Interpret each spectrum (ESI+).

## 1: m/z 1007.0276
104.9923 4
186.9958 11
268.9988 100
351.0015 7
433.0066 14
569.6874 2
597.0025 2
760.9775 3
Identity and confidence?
Probably not a sample metabolite as such: salt cluster ion, C24H36O24Na13+. (p = 0.54). Elutes at 193 s.

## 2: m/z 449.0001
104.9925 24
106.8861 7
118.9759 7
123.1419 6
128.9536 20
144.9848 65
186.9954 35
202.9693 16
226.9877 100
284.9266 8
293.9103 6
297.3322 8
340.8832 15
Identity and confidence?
Reads as inorganic or metal-containing ion. (p = 0.80). Elutes at 197 s.

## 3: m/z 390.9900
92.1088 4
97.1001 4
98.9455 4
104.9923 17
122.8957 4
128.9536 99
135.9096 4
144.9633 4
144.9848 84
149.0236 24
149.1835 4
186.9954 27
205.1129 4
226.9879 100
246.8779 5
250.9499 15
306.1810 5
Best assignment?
Reads as inorganic or metal-containing ion. (p = 0.80). Elutes at 197 s.

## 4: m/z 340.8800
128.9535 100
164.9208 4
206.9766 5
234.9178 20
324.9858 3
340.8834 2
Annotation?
Reads as inorganic or metal-containing ion. (p = 0.80). Elutes at 205 s.

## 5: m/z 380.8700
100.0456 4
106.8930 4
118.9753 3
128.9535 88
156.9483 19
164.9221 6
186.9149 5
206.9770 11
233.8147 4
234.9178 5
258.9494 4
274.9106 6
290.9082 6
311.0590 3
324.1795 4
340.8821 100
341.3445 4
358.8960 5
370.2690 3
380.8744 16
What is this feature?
Reads as inorganic or metal-containing ion. (p = 0.80). Elutes at 207 s.

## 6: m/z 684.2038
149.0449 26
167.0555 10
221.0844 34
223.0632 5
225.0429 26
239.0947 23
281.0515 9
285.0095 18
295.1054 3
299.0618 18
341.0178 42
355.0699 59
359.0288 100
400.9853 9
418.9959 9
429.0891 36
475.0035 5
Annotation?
Reads as siloxane background ion. (p = 0.95). Elutes at 213 s.

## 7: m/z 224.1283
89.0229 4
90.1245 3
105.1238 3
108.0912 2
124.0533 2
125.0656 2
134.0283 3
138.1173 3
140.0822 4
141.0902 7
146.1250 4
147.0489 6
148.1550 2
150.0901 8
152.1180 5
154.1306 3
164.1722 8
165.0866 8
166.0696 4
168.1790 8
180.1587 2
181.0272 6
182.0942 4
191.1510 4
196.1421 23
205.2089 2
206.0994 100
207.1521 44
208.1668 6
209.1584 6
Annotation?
Ion formula probably C12H18NO3+. Much of the strong signal is not assigned to this ion. Elutes at 226 s.

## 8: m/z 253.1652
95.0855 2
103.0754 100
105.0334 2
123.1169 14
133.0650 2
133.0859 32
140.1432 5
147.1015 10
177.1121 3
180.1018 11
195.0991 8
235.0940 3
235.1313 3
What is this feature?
Tentatively 2,5,8,11,14-Pentaoxahexadecan-16-ol, COCCOCCOCCOCCOCCO (C11H24O6, [M+H]+). (p = 0.60). Elutes at 230 s.
Ranked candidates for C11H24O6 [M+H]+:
  2,5,8,11,14-Pentaoxahexadecan-16-ol, COCCOCCOCCOCCOCCO: 0.60
  other: 0.40
Fragment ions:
  103.0754 = C5H11O2+
  123.1169 = C9H15+
  133.0859 = C6H13O3+
  147.1015 = C7H15O3+

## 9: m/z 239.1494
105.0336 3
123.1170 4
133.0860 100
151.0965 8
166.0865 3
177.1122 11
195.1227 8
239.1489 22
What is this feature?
Tentatively pentaethylene glycol, OCCOCCOCCOCCOCCO (C10H22O6, [M+H]+). Likely class: Organooxygen compounds. (p = 0.70). Elutes at 233 s.
Ranked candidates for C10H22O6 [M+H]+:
  pentaethylene glycol, OCCOCCOCCOCCOCCO: 0.70
  other: 0.30
Fragment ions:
  123.1170 = C9H15+
  133.0860 = C6H13O3+
  151.0965 = C6H15O4+ (C4H8O2 lost)
  177.1122 = C8H17O4+ (C2H6O2 lost)
  195.1227 = C8H19O5+ (C2H4O lost)
  239.1489 = precursor

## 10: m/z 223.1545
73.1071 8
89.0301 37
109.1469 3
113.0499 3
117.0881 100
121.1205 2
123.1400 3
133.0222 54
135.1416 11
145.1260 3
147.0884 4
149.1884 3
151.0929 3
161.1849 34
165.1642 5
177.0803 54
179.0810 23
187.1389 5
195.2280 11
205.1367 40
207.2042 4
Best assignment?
The ion is C10H23O5+. This scan alone may not settle the call. Much of the strong signal is not assigned to this ion. Elutes at 237 s.

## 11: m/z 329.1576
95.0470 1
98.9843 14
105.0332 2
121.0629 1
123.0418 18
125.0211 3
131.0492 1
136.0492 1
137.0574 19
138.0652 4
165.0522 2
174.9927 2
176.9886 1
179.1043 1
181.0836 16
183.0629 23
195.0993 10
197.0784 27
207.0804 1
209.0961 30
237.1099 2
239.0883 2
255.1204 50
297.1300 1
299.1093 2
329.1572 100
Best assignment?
Likely formula C14H26O7 ([M+Na]+, ion C14H26NaO7+). This scan alone may not settle the call. (p = 0.76). Elutes at 241 s.
Fragment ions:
  123.0418 = C5H8NaO2+
  125.0211 = C4H6NaO3+
  137.0574 = C6H10NaO2+
  165.0522 = C7H10NaO3+
  181.0836 = C8H14NaO3+
  183.0629 = C7H12NaO4+
  195.0993 = C9H16NaO3+
  197.0784 = C8H14NaO4+
  239.0883 = C10H16NaO5+ (C4H10O2 lost)
  255.1204 = C11H20NaO5+ (C3H6O2 lost)
  329.1572 = precursor

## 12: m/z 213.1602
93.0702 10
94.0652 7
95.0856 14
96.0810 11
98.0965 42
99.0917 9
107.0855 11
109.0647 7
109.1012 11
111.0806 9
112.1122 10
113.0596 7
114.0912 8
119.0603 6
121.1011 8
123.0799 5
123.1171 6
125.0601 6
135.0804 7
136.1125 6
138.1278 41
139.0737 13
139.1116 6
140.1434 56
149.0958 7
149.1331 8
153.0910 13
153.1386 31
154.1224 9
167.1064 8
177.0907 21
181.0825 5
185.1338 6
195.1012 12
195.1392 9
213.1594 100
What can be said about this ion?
Ion formula probably C11H21N2O2+. The call may need more than this one scan. (p = 0.84). Elutes at 252 s.
Fragment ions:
  93.0702 = C7H9+
  94.0652 = C6H8N+
  95.0856 = C7H11+
  96.0810 = C6H10N+
  98.0965 = C6H12N+
  99.0917 = C5H11N2+
  107.0855 = C8H11+
  109.0647 = C7H9O+
  109.1012 = C8H13+
  111.0806 = C7H11O+
  112.1122 = C7H14N+
  113.0596 = C6H9O2+
  114.0912 = C6H12NO+ (C5H9NO lost)
  121.1011 = C9H13+ (C2H8N2O2 lost)
  123.0799 = C8H11O+ (C3H10N2O lost)
  123.1171 = C9H15+ (C2H6N2O2 lost)
  125.0601 = C7H9O2+ (C4H12N2 lost)
  135.0804 = C9H11O+ (C2H10N2O lost)
  136.1125 = C9H14N+ (C2H7NO2 lost)
  138.1278 = C9H16N+ (C2H5NO2 lost)
  139.1116 = C9H15O+ (C2H6N2O lost)
  140.1434 = C9H18N+ (C2H3NO2 lost)
  149.0958 = C10H13O+ (CH8N2O lost)
  153.0910 = C9H13O2+ (C2H8N2 lost)
  153.1386 = C9H17N2+ (C2H4O2 lost)
  154.1224 = C9H16NO+ (C2H5NO lost)
  167.1064 = C10H15O2+ (CH6N2 lost)
  213.1594 = precursor

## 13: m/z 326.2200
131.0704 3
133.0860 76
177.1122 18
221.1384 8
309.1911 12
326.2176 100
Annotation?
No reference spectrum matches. Ranked ion formulas (unconfirmed): C18H29N3NaO+ (66% of fragment height). Elutes at 253 s.

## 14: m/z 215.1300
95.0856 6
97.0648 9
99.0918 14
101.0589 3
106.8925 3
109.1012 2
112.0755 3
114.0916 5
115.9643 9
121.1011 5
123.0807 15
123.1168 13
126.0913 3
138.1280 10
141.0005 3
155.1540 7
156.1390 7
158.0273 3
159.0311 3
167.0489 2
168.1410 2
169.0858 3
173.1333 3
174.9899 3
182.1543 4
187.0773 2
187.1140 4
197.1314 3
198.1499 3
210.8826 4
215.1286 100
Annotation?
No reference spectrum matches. No confident formula. Small ions: 173.1333 C13H17+, 155.1540 C9H19N2+, 138.1280 C9H16N+, 123.1168 C9H15+, 123.0807 C8H11O+, 121.1011 C9H13+, 109.1012 C8H13+, 99.0918 C5H11N2+, 95.0856 C7H11+. Elutes at 259 s.

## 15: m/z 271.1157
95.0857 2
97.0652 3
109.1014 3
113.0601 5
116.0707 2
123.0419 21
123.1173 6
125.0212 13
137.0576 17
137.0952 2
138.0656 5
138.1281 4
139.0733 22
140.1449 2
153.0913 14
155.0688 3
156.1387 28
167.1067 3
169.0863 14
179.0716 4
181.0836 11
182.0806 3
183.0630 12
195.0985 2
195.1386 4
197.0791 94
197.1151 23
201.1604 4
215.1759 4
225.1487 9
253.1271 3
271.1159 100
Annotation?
Ion formula probably C11H20NaO6+. The call may need more than this one scan. (p = 0.51). Elutes at 268 s.
Fragment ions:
  113.0601 = C6H9O2+
  123.0419 = C5H8NaO2+
  123.1173 = C9H15+
  125.0212 = C4H6NaO3+
  137.0576 = C6H10NaO2+
  139.0733 = C6H12NaO2+
  153.0913 = C9H13O2+
  169.0863 = C9H13O3+
  181.0836 = C8H14NaO3+ (C3H6O3 lost)
  183.0630 = C7H12NaO4+ (C4H8O2 lost)
  197.0791 = C8H14NaO4+ (C3H6O2 lost)
  197.1151 = C9H18NaO3+ (C2H2O3 lost)
  271.1159 = precursor

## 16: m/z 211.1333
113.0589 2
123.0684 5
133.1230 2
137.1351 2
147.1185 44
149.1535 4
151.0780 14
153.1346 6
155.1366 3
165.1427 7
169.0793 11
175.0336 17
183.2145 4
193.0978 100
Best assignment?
The ion is C12H19O3+. This scan alone may not settle the call. Much of the strong signal is not assigned to this ion. Elutes at 274 s.

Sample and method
Organism or sample type: Homo sapiens
MS platform: LTQ Orbitrap Velos
Preparation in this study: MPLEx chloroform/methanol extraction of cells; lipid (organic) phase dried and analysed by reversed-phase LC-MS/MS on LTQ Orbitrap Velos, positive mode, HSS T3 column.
This injection: material: primary human airway epithelial cells; time: 12 h; method: lipidomics, positive mode, LC-MS/MS, LTQ Orbitrap Velos; treatment: icMERS-CoV infection; extract: MPLEx chloroform/methanol, lipid phase
Title: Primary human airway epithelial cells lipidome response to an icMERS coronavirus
